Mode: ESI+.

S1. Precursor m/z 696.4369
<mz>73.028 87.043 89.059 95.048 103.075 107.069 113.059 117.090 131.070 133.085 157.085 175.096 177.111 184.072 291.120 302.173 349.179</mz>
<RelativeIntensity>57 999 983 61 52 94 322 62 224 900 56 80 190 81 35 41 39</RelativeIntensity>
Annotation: [M+NH4]+ of C30H62O16; best candidate, uncertain: HO-PEG15-OH, OCCOCCOCCOCCOCCOCCOCCOCCOCCOCCOCCOCCOCCOCCOCCO. Estimated probability 0.53. Eluted at 300 s.
Structure candidates for C30H62O16 [M+NH4]+, most likely first: HO-PEG15-OH, OCCOCCOCCOCCOCCOCCOCCOCCOCCOCCOCCOCCOCCOCCOCCO 0.53; COC(COCCOCCOCCOCCOCCOCCOCCOCCOCCOCCOCCOCCOCCO)OC (in silico) 0.03; other 0.44
Annotated peaks: 177.111 = C8H17O4+; 175.096 = C8H15O4+; 157.085 = C8H13O3+; 131.070 = C6H11O3+; 117.090 = C6H13O2+; 113.059 = C6H9O2+; 107.069 = C4H11O3+; 103.075 = C5H11O2+; 95.048 = C6H7O+; 89.059 = C4H9O2+; 87.043 = C4H7O2+; 73.028 = C3H5O2+

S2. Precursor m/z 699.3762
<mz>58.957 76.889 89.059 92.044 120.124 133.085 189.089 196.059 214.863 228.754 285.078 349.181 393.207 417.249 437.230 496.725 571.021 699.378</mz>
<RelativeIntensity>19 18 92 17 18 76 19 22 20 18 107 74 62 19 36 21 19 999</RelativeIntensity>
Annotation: The ion is C30H60NaO16+. This ion alone may not settle the call. Eluted at 303 s.

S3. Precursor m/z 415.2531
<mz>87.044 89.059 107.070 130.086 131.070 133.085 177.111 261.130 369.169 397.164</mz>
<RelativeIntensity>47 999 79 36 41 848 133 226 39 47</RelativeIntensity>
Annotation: [M+H]+ of C18H38O10; best candidate, uncertain: Nonaethylene glycol, OCCOCCOCCOCCOCCOCCOCCOCCOCCO. Estimated probability 0.57. Eluted at 308 s.
Structure candidates for C18H38O10 [M+H]+, most likely first: Nonaethylene glycol, OCCOCCOCCOCCOCCOCCOCCOCCOCCO 0.57; other 0.43
Annotated peaks: 177.111 = C8H17O4+; 131.070 = C6H11O3+; 107.070 = C4H11O3+; 89.059 = C4H9O2+; 87.044 = C4H7O2+

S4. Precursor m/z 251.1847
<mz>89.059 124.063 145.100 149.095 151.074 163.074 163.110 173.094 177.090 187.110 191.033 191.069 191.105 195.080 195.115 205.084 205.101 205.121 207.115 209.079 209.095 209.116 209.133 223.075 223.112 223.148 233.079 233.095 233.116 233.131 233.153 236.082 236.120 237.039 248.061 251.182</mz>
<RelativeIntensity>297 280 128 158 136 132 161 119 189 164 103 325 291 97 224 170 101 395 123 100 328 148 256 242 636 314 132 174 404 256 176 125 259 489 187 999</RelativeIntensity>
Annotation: Tentative composition C12H27O5+. This scan alone may not settle the call. Eluted at 308 s.

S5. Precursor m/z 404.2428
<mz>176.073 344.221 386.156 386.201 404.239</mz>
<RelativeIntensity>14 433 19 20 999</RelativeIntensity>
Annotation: Losses from the precursor: C2H4O2 to 344.221. Candidate ion formulas, none certain: C23H34NO5+ 0.19. Eluted at 309 s.

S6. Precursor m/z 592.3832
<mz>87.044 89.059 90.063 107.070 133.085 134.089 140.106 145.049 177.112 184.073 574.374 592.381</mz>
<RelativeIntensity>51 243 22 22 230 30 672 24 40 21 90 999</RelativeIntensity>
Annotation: Tentative composition C33H54NO8+. This scan alone may not settle the call. Estimated probability 0.87. Eluted at 312 s.
Annotated peaks: 592.381 = C33H54NO8+ precursor; 140.106 = C8H14NO+; 87.044 = C4H7O2+

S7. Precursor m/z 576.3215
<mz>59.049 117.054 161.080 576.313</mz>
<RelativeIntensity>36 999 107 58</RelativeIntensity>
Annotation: [M+NH4]+ of C24H46O14; best candidate, uncertain: COC(=O)COCCOCCOCCOCCOCCOCCOCCOCCOCCOCC(=O)OC. Estimated probability 0.56. Eluted at 314 s.
Structure candidates for C24H46O14 [M+NH4]+, most likely first: COC(=O)COCCOCCOCCOCCOCCOCCOCCOCCOCCOCC(=O)OC 0.56; O=C(O)CCOCCOCCOCCOCCOCCOCCOCCOCCOCCOCCC(=O)O 0.08; other 0.36
Annotated peaks: 161.080 = C7H13O4+; 117.054 = C5H9O3+

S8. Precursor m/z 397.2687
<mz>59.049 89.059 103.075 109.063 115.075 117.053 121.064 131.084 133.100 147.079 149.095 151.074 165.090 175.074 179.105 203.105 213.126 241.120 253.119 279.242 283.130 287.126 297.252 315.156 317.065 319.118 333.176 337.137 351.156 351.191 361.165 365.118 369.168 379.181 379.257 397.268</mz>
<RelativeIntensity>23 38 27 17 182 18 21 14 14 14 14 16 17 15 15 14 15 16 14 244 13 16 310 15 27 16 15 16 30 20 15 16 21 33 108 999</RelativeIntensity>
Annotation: Tentative composition C21H37N2O5+. This scan alone may not settle the call. Estimated probability 0.79. Eluted at 315 s.
Annotated peaks: 397.268 = C21H37N2O5+ precursor; 379.257 = C21H35N2O4+; 297.252 = C17H33N2O2+; 279.242 = C17H31N2O+; 213.126 = C15H17O+; 203.105 = C13H15O2+; 179.105 = C11H15O2+; 175.074 = C11H11O2+; 165.090 = C10H13O2+; 151.074 = C9H11O2+; 149.095 = C10H13O+; 131.084 = C10H11+; 121.064 = C8H9O+; 117.053 = C5H9O3+; 115.075 = C6H11O2+; 103.075 = C5H11O2+; 59.049 = C3H7O+

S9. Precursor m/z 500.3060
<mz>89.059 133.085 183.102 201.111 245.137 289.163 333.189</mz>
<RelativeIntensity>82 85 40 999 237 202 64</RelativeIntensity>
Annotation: C22H46NO11+; most likely C22H42O11 as [M+NH4]+. No structure assigned. Estimated probability 0.88. Eluted at 320 s.
Annotated peaks: 245.137 = C12H21O5+; 201.111 = C10H17O4+; 183.102 = C10H15O3+; 89.059 = C4H9O2+

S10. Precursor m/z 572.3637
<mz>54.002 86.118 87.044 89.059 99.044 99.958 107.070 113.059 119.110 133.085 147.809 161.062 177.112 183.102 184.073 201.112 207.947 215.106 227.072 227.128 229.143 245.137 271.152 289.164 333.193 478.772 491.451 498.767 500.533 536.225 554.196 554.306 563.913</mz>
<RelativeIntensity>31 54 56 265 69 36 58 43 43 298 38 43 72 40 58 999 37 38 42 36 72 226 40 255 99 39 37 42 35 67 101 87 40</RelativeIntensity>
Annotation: C26H54NO12+; most likely C26H50O12 as [M+NH4]+. No structure assigned. Estimated probability 0.88. Eluted at 327 s.
Annotated peaks: 289.164 = C14H25O6+; 245.137 = C12H21O5+; 229.143 = C12H21O4+; 201.112 = C10H17O4+; 177.112 = C8H17O4+; 113.059 = C6H9O2+; 107.070 = C4H11O3+; 99.044 = C5H7O2+; 89.059 = C4H9O2+; 87.044 = C4H7O2+

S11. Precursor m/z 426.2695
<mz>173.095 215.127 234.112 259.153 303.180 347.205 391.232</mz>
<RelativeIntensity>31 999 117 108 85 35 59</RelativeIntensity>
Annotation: C19H40NO9+; most likely C19H36O9 as [M+NH4]+. No structure assigned. Estimated probability 0.83. Eluted at 337 s.
Structure candidates for C19H36O9 [M+NH4]+, most likely first: O=C(O)CCCCCCCC(=O)OCCOCCOCCOCCOCCO (in silico) 0.21; other 0.79
Annotated peaks: 391.232 = C19H35O8+; 234.112 = C13H16NO3+; 215.127 = C11H19O4+

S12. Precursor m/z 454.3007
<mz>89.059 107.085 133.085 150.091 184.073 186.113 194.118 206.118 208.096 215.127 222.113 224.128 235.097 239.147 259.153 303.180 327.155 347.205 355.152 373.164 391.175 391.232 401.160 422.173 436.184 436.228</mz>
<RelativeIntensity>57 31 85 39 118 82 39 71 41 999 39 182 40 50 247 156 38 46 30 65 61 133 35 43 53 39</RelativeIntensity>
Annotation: Tentative composition C21H44NO9+. Estimated probability 0.51. Eluted at 337 s.
Annotated peaks: 391.232 = C19H35O8+; 239.147 = C10H23O6+; 224.128 = C12H18NO3+; 215.127 = C11H19O4+; 208.096 = C11H14NO3+; 186.113 = C9H16NO3+; 184.073 = C9H12O4+•; 89.059 = C4H9O2+

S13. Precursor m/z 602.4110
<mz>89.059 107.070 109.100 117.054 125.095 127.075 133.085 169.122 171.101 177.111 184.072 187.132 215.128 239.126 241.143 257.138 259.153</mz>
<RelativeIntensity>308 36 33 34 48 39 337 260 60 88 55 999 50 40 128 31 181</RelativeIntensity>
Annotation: C28H60NO12+; most likely C28H56O12 as [M+NH4]+. No structure assigned. Estimated probability 0.77. Eluted at 339 s.
Annotated peaks: 259.153 = C13H23O5+; 241.143 = C13H21O4+; 215.128 = C11H19O4+; 187.132 = C10H19O3+; 177.111 = C8H17O4+; 171.101 = C9H15O3+; 169.122 = C10H17O2+; 125.095 = C8H13O+; 89.059 = C4H9O2+

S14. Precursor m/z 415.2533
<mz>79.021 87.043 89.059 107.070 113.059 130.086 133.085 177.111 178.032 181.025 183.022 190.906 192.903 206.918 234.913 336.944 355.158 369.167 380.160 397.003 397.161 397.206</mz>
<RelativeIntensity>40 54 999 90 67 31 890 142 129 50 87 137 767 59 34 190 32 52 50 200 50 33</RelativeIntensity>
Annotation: [M+H]+ of C18H38O10; best candidate, uncertain: Nonaethylene glycol, OCCOCCOCCOCCOCCOCCOCCOCCOCCO. Estimated probability 0.53. Eluted at 340 s.
Structure candidates for C18H38O10 [M+H]+, most likely first: Nonaethylene glycol, OCCOCCOCCOCCOCCOCCOCCOCCOCCO 0.53; other 0.47
Annotated peaks: 177.111 = C8H17O4+; 113.059 = C6H9O2+; 107.070 = C4H11O3+; 89.059 = C4H9O2+; 87.043 = C4H7O2+

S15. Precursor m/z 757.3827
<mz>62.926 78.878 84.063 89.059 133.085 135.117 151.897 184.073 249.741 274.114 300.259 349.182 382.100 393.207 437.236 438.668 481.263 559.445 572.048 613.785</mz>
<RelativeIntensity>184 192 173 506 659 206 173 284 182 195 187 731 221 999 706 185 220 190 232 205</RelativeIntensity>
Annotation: [M+Na]+ of C32H62O18; best candidate, uncertain: COC(=O)COCCOCCOCCOCCOCCOCCOCCOCCOCCOCCOCCOCCOCCOCC(=O)OC. This ion alone may not settle the call. Estimated probability 0.56. Eluted at 341 s.
Annotated peaks: 481.263 = C22H41O11+; 437.236 = C20H37O10+; 393.207 = C16H34NaO9+; 349.182 = C14H30NaO8+; 184.073 = C9H12O4+•; 135.117 = C10H15+; 89.059 = C4H9O2+

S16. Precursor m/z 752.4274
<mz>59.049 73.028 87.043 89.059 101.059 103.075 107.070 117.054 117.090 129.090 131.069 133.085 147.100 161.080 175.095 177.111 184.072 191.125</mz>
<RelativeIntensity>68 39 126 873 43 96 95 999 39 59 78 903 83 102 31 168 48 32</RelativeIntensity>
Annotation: [M+NH4]+ of C32H62O18; best candidate, uncertain: COC(=O)COCCOCCOCCOCCOCCOCCOCCOCCOCCOCCOCCOCCOCCOCC(=O)OC. Estimated probability 0.58. Eluted at 341 s.
Structure candidates for C32H62O18 [M+NH4]+, most likely first: COC(=O)COCCOCCOCCOCCOCCOCCOCCOCCOCCOCCOCCOCCOCCOCC(=O)OC 0.58; O=C(O)CCOCCOCCOCCOCCOCCOCCOCCOCCOCCOCCOCCOCCOCCOCCC(=O)O 0.11; other 0.31
Annotated peaks: 177.111 = C8H17O4+; 161.080 = C7H13O4+; 147.100 = C7H15O3+; 131.069 = C6H11O3+; 129.090 = C7H13O2+; 117.054 = C5H9O3+; 107.070 = C4H11O3+; 103.075 = C5H11O2+; 101.059 = C5H9O2+; 89.059 = C4H9O2+; 87.043 = C4H7O2+; 59.049 = C3H7O+

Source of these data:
Source given for the study: environmental samples
Instrument: LTQ Orbitrap Elite
Material: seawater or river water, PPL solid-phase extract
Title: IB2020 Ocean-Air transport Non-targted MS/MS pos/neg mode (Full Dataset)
Tags: Non-targted MS/MS, DOM, Aerosols, Anthropogenic pollution
